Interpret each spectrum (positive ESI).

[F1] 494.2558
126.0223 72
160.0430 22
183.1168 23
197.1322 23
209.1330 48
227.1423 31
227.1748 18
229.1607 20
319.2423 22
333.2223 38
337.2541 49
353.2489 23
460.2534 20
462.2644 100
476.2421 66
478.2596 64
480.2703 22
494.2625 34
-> Composition C26H40NO6S+; not identified further. Likely class: Steroids and steroid derivatives. Observed at 263 s.
Annotated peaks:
- m/z 126.0223 C2H8NO3S+
- m/z 160.0430 C6H10NO2S+
- m/z 183.1168 C14H15+
- m/z 197.1322 C15H17+
- m/z 209.1330 C16H17+
- m/z 227.1423 C16H19O+
- m/z 476.2421 C26H38NO5S+ (H2O lost)
- m/z 494.2625 C26H40NO6S+ precursor

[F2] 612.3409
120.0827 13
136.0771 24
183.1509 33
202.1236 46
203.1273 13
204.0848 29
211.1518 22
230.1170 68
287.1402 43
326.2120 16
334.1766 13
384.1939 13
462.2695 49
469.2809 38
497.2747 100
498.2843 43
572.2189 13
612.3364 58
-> Ion C32H46N5O7+, likely [M+H]+ of C32H45N5O7; structure open. This scan alone may not settle the call. Observed at 265 s.
Annotated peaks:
- m/z 136.0771 C8H10NO+
- m/z 183.1509 C10H19N2O+
- m/z 202.1236 C13H16NO+
- m/z 230.1170 C14H16NO2+
- m/z 326.2120 C21H28NO2+
- m/z 384.1939 C21H26N3O4+
- m/z 497.2747 C27H37N4O5+ (C5H9NO2 lost)
- m/z 612.3364 C32H46N5O7+ precursor

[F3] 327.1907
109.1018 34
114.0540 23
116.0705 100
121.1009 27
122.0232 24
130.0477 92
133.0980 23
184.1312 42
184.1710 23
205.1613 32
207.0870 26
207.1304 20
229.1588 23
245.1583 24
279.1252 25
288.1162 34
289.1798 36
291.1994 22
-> Fragments with one fitting formula: 116.0705 C5H10NO2+, 109.1018 C8H13+. Formula: undetermined. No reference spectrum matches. Observed at 270 s.

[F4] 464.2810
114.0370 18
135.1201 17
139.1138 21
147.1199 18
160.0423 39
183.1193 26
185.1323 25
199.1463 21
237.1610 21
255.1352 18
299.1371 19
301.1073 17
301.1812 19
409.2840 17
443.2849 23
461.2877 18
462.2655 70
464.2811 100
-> Ion formula probably C26H42NO4S+. This scan alone may not settle the call. Observed at 270 s.

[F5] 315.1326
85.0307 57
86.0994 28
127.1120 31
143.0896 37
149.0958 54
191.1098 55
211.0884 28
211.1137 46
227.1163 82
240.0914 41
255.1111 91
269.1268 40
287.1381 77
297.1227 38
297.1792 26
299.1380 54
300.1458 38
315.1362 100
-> Ion C17H19N2O4+, likely [M+H]+ of C17H18N2O4; structure open. Observed at 271 s.
Annotated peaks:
- m/z 149.0958 C10H13O+ (C7H6N2O3 lost)
- m/z 211.0884 C13H11N2O+ (C4H8O3 lost)
- m/z 211.1137 C15H15O+ (C2H4N2O3 lost)
- m/z 227.1163 C14H15N2O+ (C3H4O3 lost)
- m/z 255.1111 C15H15N2O2+ (C2H4O2 lost)
- m/z 269.1268 C16H17N2O2+ (CH2O2 lost)
- m/z 287.1381 C16H19N2O3+ (CO lost)
- m/z 297.1227 C17H17N2O3+ (H2O lost)
- m/z 315.1362 C17H19N2O4+ precursor

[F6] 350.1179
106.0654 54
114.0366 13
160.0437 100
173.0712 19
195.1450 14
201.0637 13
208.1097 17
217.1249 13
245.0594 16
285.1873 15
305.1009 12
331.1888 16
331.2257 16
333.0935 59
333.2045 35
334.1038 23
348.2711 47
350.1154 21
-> Tentatively Ampicillin, CC1(C)SC2C(NC(=O)C(N)c3ccccc3)C(=O)N2C1C(=O)O or a related isomer (C16H19N3O4S, [M+H]+). Observed at 275 s.
Annotated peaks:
- m/z 106.0654 C7H8N+
- m/z 114.0366 C5H8NS+
- m/z 160.0437 C6H10NO2S+ (C10H10N2O2 lost)
- m/z 173.0712 C10H9N2O+ (C6H11NO3S lost)
- m/z 201.0637 C11H9N2O2+ (C5H11NO2S lost)
- m/z 245.0594 C9H13N2O4S+ (C7H7N lost)
- m/z 333.0935 C16H17N2O4S+ (NH3 lost)
- m/z 350.1154 C16H20N3O4S+ precursor
Possible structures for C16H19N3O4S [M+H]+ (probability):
- Ampicillin, CC1(C)SC2C(NC(=O)C(N)c3ccccc3)C(=O)N2C1C(=O)O 0.61
- CC1(C)SC(=O)C(NC(=O)C(N)c2ccccc2)=CNC1C(=O)O 0.07
- not listed 0.32

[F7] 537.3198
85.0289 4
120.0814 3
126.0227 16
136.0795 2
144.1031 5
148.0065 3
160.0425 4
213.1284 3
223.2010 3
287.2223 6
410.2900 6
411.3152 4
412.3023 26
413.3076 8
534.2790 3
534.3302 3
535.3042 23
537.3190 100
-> Ion C25H49N2O8S+, likely [M+H]+ of C25H48N2O8S; structure open. Likely class: Fatty Acyls. This scan alone may not settle the call. Observed at 277 s.
Annotated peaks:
- m/z 85.0289 C4H5O2+
- m/z 120.0814 C8H10N+
- m/z 126.0227 C2H8NO3S+
- m/z 136.0795 C5H14NOS+
- m/z 144.1031 C7H14NO2+
- m/z 148.0065 C4H6NO3S+
- m/z 160.0425 C6H10NO2S+
- m/z 287.2223 C16H31O4+
- m/z 412.3023 C23H42NO5+ (C2H7NO3S lost)
- m/z 537.3190 C25H49N2O8S+ precursor
Possible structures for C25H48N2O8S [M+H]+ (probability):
- C[N+](C)(C)CC(CC(=O)[O-])OC(=O)CCCCCCCCCCCCCCC(=O)NCCS(=O)(=O)O (in silico) 0.18
- not listed 0.82

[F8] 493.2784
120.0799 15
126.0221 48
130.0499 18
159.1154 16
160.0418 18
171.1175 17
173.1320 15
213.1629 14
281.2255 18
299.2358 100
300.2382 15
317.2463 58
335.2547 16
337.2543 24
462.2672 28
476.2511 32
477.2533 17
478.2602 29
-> Precursor loses NH3 to 476.2511, C6H8O6 to 317.2463. Candidate ion formulas, none certain: C28H37N4O4+ (96% of fragment height). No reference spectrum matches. Observed at 277 s.

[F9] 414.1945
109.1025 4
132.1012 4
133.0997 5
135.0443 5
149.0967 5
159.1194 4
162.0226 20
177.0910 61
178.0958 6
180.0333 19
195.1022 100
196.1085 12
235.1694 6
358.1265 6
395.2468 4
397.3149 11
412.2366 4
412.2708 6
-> Candidate ion formulas, none certain: C20H32NO6S+ (74% of fragment height). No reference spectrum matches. Observed at 278 s.

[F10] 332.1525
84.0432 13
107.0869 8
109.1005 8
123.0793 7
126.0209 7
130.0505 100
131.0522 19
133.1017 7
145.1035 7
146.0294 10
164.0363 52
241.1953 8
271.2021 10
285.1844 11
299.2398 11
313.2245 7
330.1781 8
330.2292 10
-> Ion formula probably C15H26NO5S+. Observed at 278 s.
Annotated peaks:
- m/z 84.0432 C4H6NO+
- m/z 107.0869 C8H11+
- m/z 109.1005 C8H13+
- m/z 123.0793 C8H11O+
- m/z 126.0209 C2H8NO3S+
- m/z 130.0505 C5H8NO3+
- m/z 133.1017 C10H13+ (C5H13NO5S lost)
- m/z 145.1035 C8H17S+ (C7H9NO5 lost)
- m/z 164.0363 C5H10NO3S+ (C10H16O2 lost)

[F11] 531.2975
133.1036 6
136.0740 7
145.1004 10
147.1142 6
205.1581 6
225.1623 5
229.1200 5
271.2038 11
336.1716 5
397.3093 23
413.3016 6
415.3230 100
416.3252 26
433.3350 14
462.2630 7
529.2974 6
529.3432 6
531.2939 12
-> Ion C27H47O8S+, likely [M+H]+ of C27H46O8S; structure open. Observed at 280 s.
Annotated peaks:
- m/z 133.1036 C7H17S+
- m/z 145.1004 C11H13+
- m/z 205.1581 C14H21O+
- m/z 225.1623 C17H21+
- m/z 229.1200 C15H17O2+
- m/z 271.2038 C19H27O+
- m/z 397.3093 C24H45O2S+ (C3H2O6 lost)
- m/z 415.3230 C24H47O3S+ (C3O5 lost)
- m/z 433.3350 C27H45O4+ (H2O4S lost)
- m/z 531.2939 C27H47O8S+ precursor
Possible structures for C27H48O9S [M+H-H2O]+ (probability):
- 5beta-scymnol sulfate, CC(CCC(O)C(CO)COS(=O)(=O)O)C1CCC2C3C(O)CC4CC(O)CCC4(C)C3CC(O)C12C 0.14
- not listed 0.86

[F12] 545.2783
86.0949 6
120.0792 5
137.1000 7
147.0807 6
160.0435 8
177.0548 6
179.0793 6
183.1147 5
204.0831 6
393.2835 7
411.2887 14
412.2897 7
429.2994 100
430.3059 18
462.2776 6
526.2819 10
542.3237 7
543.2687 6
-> Ion formula probably C27H45O9S+. Likely class: Steroids and steroid derivatives. Observed at 281 s.
Annotated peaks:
- m/z 147.0807 C10H11O+
- m/z 177.0548 C10H9O3+
- m/z 411.2887 C24H43O3S+ (C3H2O6 lost)
- m/z 429.2994 C24H45O4S+ (C3O5 lost)

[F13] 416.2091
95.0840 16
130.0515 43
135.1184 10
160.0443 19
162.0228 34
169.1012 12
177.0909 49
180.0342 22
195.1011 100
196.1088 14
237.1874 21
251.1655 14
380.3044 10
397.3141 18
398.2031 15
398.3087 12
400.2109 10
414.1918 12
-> Fragments with one fitting formula: 135.1184 C10H15+. Candidate ion formulas, none certain: C20H34NO6S+ (83% of fragment height). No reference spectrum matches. Observed at 282 s.

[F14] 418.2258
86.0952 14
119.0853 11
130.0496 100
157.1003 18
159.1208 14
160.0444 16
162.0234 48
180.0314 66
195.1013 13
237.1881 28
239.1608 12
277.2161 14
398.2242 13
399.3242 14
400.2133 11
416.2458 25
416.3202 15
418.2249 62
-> Ion formula probably C23H32NO6+. This scan alone may not settle the call. Observed at 283 s.

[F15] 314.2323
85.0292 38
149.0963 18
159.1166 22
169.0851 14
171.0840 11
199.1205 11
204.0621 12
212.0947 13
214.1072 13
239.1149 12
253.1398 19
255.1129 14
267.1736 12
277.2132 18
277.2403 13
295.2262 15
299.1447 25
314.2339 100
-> Ion formula probably C17H32NO4+. This scan alone may not settle the call. Observed at 284 s.

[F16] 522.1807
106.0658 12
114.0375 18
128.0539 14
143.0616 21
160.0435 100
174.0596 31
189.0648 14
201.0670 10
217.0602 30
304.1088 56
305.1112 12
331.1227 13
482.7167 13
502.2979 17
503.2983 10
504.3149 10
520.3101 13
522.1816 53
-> Ion C26H28N5O5S+, likely [M+H]+ of C26H27N5O5S; structure open. Observed at 286 s.
Annotated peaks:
- m/z 106.0658 C7H8N+
- m/z 114.0375 C5H8NS+
- m/z 128.0539 C6H10NS+
- m/z 143.0616 C9H7N2+
- m/z 160.0435 C6H10NO2S+
- m/z 174.0596 C7H12NO2S+
- m/z 189.0648 C10H9N2O2+
- m/z 522.1816 C26H28N5O5S+ precursor

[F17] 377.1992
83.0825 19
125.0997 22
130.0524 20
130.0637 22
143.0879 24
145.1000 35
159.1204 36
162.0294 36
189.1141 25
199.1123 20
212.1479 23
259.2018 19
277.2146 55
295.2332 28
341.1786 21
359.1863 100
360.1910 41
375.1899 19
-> Ion formula probably C21H30ClN2O2+. This scan alone may not settle the call. Observed at 288 s.
Annotated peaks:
- m/z 130.0637 C9H8N+
- m/z 145.1000 C11H13+
- m/z 189.1141 C9H18ClN2+ (C12H12O2 lost)
- m/z 199.1123 C14H15O+ (C7H15ClN2O lost)
- m/z 277.2146 C18H29O2+ (C3HClN2 lost)
- m/z 341.1786 C21H26ClN2+ (2 H2O lost)
- m/z 359.1863 C21H28ClN2O+ (H2O lost)
Possible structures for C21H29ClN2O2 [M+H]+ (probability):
- CNCC(O)c1ccc(Cl)c(C(=O)NCC23CC4CC(CC(C4)C2)C3)c1 0.24
- CC1(C)C2CCC1(C(O)CN1CCN(c3ccc(Cl)cc3)CC1)C(=O)C2 0.03
- not listed 0.73

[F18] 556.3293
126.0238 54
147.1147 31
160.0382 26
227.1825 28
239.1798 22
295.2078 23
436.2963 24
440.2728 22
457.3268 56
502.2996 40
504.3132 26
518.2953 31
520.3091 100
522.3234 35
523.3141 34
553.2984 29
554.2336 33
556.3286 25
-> Ion formula probably C29H50NO7S+. Likely class: Steroids and steroid derivatives. Observed at 288 s.
Annotated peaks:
- m/z 160.0382 C9H6NO2+
- m/z 227.1825 C14H27S+
- m/z 239.1798 C18H23+
- m/z 457.3268 C29H45O4+ (H5NO3S lost)
- m/z 502.2996 C29H44NO4S+ (3 H2O lost)
- m/z 520.3091 C29H46NO5S+ (2 H2O lost)
- m/z 556.3286 C29H50NO7S+ precursor

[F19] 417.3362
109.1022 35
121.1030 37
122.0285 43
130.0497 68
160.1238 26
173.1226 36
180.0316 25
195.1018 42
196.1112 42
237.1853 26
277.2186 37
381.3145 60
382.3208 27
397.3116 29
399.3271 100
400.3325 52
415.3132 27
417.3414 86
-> Precursor loses H2O to 399.3271, 2 H2O to 381.3145. Fragments with one fitting formula: 109.1022 C8H13+. Formula: undetermined. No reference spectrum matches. Observed at 289 s.

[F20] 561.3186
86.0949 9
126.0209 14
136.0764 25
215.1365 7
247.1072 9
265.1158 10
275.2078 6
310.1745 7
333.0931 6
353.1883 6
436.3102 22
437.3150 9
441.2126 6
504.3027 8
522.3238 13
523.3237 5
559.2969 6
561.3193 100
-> Fragments with one fitting formula: 86.0949 C5H12N+. Often a marker: 86.0949 (leucine or isoleucine immonium); isomers are possible. Formula: undetermined. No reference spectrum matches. Observed at 291 s.

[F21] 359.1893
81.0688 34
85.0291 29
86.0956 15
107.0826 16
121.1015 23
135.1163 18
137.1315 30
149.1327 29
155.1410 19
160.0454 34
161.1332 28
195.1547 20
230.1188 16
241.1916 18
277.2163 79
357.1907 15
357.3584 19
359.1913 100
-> Fragments with one fitting formula: 149.1327 C11H17+, 121.1015 C9H13+, 86.0956 C5H12N+, 85.0291 C4H5O2+. Often a marker: 86.0956 (leucine or isoleucine immonium); isomers are possible. Formula: undetermined. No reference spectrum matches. Observed at 292 s.

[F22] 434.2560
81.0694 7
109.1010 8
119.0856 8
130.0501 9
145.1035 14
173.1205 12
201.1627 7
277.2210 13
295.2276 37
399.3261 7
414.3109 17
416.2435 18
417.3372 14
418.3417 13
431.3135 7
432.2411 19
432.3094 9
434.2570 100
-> Precursor loses H2O to 416.2435. Candidate ion formulas, none certain: C21H40NO6S+ (63% of fragment height). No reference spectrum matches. Observed at 295 s.

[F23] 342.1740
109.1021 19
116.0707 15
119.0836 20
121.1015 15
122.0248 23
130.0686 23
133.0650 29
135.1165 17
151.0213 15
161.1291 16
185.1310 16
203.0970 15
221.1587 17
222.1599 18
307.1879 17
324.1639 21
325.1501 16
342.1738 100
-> Ion formula probably C17H28NO4S+. This scan alone may not settle the call. Observed at 297 s.
Annotated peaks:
- m/z 109.1021 C8H13+
- m/z 116.0707 C5H10NO2+
- m/z 121.1015 C9H13+
- m/z 122.0248 C6H4NO2+
- m/z 130.0686 C6H12NS+
- m/z 133.0650 C9H9O+
- m/z 135.1165 C10H15+
- m/z 151.0213 C8H7OS+ (C9H21NO3 lost)
- m/z 185.1310 C14H17+ (C3H11NO4S lost)
- m/z 221.1587 C11H25O2S+ (C6H3NO2 lost)
- m/z 324.1639 C17H26NO3S+ (H2O lost)
- m/z 325.1501 C17H25O4S+ (NH3 lost)
- m/z 342.1738 C17H28NO4S+ precursor

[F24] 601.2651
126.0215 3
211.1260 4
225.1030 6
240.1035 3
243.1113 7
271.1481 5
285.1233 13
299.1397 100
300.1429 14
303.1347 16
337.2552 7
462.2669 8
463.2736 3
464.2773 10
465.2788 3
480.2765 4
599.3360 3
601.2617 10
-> Ion C33H37N4O7+, likely [M+H]+ of C33H36N4O7; structure open. Likely class: Tetrapyrroles and derivatives. Observed at 301 s.
Annotated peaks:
- m/z 225.1030 C14H13N2O+
- m/z 285.1233 C16H17N2O3+
- m/z 601.2617 C33H37N4O7+ precursor

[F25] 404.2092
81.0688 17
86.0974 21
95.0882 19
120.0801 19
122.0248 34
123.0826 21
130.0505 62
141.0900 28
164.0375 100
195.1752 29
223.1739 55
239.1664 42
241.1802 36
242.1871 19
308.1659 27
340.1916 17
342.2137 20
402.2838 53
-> Ion C19H34NO6S+, likely [M+H]+ of C19H33NO6S; structure open. This scan alone may not settle the call. Observed at 302 s.
Annotated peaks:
- m/z 81.0688 C6H9+
- m/z 86.0974 C5H12N+
- m/z 120.0801 C8H10N+
- m/z 122.0248 C6H4NO2+
- m/z 130.0505 C5H8NO3+
- m/z 141.0900 C8H13O2+
- m/z 164.0375 C5H10NO3S+
- m/z 195.1752 C13H23O+
- m/z 241.1802 C14H25O3+ (C5H9NO3S lost)
- m/z 308.1659 C17H26NO2S+ (C2H8O4 lost)

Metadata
Source: Mus musculus
MS platform: maXis
Preparation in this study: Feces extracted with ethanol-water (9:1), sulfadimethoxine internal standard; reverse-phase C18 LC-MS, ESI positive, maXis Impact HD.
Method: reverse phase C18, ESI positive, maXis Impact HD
Time: 11 months
Extract: ethanol-water (9:1)
Treatment: high-fat diet
Strain: C57Bl/6
Genotype: Cd8a knockout
Antibiotics: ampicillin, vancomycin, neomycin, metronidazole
Material: feces
Health: NASH, obesity, HCC,CD8KO, ABX
Title: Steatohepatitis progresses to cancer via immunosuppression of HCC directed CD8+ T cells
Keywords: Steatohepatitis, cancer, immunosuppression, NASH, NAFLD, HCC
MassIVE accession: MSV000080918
